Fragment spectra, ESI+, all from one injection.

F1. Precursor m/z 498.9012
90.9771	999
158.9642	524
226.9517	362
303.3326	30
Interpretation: Probably not a sample metabolite as such: salt cluster ion, C7H3O10F6Na6+. Estimated probability 0.96. RT = 13.6 min

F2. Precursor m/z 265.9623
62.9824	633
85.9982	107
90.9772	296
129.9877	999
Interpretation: Reads as inorganic or metal-containing ion. Estimated probability 0.80. RT = 13.7 min

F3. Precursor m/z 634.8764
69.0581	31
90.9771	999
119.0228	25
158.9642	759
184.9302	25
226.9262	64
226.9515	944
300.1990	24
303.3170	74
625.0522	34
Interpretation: Reads as inorganic or metal-containing ion. Estimated probability 0.80. RT = 13.5 min

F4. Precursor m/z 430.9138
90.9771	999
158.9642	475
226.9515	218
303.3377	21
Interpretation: Probably not a sample metabolite as such: salt cluster ion, C6H6O12Na7+. Estimated probability 0.84. RT = 13.8 min

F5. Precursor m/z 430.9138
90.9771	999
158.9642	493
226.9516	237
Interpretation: Probably not a sample metabolite as such: salt cluster ion, C6H6O12Na7+. Estimated probability 0.84. RT = 13.7 min

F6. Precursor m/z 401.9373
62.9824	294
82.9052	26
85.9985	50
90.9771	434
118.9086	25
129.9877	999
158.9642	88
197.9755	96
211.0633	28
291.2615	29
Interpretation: Reads as inorganic or metal-containing ion. Estimated probability 0.80. RT = 13.5 min

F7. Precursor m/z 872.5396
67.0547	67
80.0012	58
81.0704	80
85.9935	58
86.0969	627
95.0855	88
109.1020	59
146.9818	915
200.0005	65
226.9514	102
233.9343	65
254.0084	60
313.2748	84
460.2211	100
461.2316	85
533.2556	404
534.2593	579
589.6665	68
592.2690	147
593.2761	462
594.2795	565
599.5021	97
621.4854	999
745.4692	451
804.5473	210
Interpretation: Tentative composition C47H80NNaO10P+. Another ion of the same compound would help confirm this. Estimated probability 0.76. RT = 13.8 min.
Peak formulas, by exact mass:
  67.0547: C5H7+
  81.0704: C6H9+
  86.0969: C5H12N+
  95.0855: C7H11+
  109.1020: C8H13+
  146.9818: C2H5NaO4P+
  313.2748: C19H37O3+
  533.2556: C28H40NO7P+•
  534.2593: C26H42NNaO7P+
  592.2690: C30H43NO9P+
  599.5021: C37H68NaO4+

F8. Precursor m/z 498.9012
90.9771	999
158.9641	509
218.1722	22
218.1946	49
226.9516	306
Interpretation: Probably not a sample metabolite as such: salt cluster ion, C7H3O10F6Na6+. Estimated probability 0.96. RT = 13.7 min

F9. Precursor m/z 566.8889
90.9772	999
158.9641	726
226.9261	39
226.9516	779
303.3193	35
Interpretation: Reads as inorganic or metal-containing ion. Estimated probability 0.80. RT = 13.5 min

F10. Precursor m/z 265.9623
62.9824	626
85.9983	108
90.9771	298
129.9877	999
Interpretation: Reads as inorganic or metal-containing ion. Estimated probability 0.80. RT = 13.6 min

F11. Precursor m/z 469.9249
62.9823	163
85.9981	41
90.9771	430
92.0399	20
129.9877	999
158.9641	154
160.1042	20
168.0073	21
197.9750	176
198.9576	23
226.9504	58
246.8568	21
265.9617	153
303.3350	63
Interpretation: Reads as inorganic or metal-containing ion. Estimated probability 0.80. RT = 13.6 min

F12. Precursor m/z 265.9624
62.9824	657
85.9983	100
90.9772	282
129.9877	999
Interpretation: Reads as inorganic or metal-containing ion. Estimated probability 0.80. RT = 13.7 min

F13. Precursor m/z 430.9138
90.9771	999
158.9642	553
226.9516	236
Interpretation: Probably not a sample metabolite as such: salt cluster ion, C6H6O12Na7+. Estimated probability 0.84. RT = 13.5 min

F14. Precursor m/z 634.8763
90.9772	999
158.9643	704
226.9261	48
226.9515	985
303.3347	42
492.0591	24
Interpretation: Reads as inorganic or metal-containing ion. Estimated probability 0.80. RT = 13.8 min

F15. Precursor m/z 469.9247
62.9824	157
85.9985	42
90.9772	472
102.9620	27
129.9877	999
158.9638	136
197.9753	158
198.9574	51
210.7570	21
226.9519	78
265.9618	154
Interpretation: Reads as inorganic or metal-containing ion. Estimated probability 0.80. RT = 13.7 min

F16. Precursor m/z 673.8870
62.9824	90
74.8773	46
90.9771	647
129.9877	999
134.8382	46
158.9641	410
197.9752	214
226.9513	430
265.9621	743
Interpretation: Reads as inorganic or metal-containing ion. Estimated probability 0.80. RT = 13.7 min

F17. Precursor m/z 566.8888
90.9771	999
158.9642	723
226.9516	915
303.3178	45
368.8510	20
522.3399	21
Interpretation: Reads as inorganic or metal-containing ion. Estimated probability 0.80. RT = 13.7 min

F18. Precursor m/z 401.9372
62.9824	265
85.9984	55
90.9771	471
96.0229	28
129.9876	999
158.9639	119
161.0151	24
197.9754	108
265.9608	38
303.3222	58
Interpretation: Reads as inorganic or metal-containing ion. Estimated probability 0.80. RT = 13.7 min

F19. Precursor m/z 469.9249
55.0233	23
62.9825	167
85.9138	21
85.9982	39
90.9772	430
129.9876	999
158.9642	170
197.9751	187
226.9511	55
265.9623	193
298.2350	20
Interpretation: Reads as inorganic or metal-containing ion. Estimated probability 0.80. RT = 13.6 min

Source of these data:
Instrument: Q Exactive HF
Run type: blank
Data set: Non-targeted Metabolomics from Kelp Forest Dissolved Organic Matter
